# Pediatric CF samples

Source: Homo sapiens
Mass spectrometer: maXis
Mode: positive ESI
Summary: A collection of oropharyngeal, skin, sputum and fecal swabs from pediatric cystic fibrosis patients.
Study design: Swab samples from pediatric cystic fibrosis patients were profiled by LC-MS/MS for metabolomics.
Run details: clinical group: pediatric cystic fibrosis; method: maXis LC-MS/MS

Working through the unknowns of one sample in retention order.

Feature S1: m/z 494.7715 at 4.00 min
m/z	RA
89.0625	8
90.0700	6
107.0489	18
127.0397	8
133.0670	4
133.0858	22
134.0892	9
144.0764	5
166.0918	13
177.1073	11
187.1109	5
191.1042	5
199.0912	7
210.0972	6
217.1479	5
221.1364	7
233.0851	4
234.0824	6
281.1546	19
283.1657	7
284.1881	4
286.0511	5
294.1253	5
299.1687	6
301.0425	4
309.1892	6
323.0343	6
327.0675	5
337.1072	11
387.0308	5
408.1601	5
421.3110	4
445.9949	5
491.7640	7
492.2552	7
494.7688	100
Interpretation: By mass alone: 133.0858 C6H13O3+, 107.0489 C7H7O+.

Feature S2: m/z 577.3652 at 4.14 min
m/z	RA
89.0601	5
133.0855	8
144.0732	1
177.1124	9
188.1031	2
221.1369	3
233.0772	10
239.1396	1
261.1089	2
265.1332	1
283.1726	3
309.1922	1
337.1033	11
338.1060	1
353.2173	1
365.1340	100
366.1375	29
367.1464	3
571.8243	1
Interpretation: By mass alone: 133.0855 C6H13O3+, 89.0601 C4H9O2+.

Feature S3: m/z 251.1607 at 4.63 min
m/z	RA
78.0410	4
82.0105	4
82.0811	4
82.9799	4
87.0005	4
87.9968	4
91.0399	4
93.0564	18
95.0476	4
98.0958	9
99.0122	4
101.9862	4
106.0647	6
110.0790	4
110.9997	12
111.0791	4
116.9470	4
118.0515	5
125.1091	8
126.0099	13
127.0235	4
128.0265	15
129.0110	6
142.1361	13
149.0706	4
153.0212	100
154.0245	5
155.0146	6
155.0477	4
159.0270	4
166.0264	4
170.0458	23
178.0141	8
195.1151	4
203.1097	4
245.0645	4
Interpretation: By mass alone: 98.0958 C6H12N+.

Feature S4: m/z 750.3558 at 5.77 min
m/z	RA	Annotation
91.0763	7
97.0672	13
133.1011	18	C10H13+
147.1123	8
167.0846	7	C13H11+
169.1017	11
193.1142	12
195.1122	17
196.1232	12	C15H16+•
207.0996	7
211.1466	27	C16H19+
227.2303	7
234.0776	7
235.1477	11	C18H19+
253.1550	100
254.1623	20
269.1487	8
287.1594	8
313.1782	45	C20H25O3+
314.1847	15
356.1536	8	C13H26NO10+
363.1888	12
373.1953	18	C29H25+
433.2210	21	C24H33O7+
445.2791	8	C23H41O8+
468.5455	8
502.2273	7	C23H36NO11+
541.7884	10
546.6786	10
549.5308	8
553.2585	14
562.9266	8
575.2437	9
613.2931	12	C26H47NO15+•
619.3290	7	C30H51O13+
635.2698	7	C32H43O13+
Interpretation: Tentative composition C34H56NO17+. Another ion of the same compound would help confirm this. Estimated probability 0.65.

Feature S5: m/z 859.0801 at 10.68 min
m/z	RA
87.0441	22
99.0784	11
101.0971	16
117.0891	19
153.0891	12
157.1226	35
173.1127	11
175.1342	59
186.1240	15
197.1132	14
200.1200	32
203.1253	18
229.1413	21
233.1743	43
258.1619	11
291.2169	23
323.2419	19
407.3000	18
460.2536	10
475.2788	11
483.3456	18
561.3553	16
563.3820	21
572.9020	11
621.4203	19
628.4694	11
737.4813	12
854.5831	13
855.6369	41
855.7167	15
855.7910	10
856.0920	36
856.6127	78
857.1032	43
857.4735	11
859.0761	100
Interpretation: Tentative composition C24H35N6NaO19P3S+. Another ion of the same compound would help confirm this.

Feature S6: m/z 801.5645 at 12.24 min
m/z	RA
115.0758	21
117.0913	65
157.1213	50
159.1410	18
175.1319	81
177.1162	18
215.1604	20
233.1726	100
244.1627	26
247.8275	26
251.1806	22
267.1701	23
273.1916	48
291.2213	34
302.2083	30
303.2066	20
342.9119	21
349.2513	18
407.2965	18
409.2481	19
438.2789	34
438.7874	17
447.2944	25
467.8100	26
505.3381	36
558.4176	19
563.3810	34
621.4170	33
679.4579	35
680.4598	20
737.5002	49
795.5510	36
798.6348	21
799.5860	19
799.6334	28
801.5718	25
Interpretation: By mass alone: 117.0913 C6H13O2+, 115.0758 C6H11O2+.

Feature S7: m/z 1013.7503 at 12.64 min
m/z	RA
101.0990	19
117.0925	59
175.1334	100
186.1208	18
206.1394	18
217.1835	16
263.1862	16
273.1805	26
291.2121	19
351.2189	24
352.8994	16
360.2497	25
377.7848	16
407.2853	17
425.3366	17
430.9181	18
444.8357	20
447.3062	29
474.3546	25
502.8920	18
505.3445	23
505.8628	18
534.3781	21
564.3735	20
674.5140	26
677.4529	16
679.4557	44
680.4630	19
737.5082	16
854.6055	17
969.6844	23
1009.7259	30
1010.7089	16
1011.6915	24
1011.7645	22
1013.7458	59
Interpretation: No annotation.
